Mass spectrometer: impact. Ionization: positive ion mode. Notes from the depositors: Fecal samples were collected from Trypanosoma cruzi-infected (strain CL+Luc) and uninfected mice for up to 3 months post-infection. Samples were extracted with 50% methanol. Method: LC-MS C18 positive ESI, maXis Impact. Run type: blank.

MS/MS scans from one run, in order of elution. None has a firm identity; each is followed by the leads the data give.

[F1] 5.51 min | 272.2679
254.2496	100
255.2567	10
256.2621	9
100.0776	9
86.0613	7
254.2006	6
Unassigned.

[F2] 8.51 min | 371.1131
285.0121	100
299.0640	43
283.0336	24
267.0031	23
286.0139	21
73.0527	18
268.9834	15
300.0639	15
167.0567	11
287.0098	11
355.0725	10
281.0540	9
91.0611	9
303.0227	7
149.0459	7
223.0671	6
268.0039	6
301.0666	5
Likely siloxane background ion.

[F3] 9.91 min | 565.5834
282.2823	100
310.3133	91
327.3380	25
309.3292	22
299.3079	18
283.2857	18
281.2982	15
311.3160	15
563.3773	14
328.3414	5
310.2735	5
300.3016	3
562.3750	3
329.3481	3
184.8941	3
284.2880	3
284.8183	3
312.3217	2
Formula candidates: C35H73N4O+ (score 0.09, explains 76%).

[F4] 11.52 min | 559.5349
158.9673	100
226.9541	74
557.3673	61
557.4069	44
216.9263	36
Likely inorganic or metal-containing ion.

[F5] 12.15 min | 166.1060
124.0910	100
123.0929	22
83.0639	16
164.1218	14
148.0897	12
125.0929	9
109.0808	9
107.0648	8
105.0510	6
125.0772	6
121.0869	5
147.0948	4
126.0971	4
No confident match or formula.

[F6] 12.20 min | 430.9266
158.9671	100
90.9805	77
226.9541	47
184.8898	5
Likely inorganic or metal-containing ion.

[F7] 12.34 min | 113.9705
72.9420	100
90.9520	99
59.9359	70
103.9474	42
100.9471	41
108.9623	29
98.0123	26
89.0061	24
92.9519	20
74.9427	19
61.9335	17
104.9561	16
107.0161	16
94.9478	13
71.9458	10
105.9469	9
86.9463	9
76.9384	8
Likely inorganic or metal-containing ion.
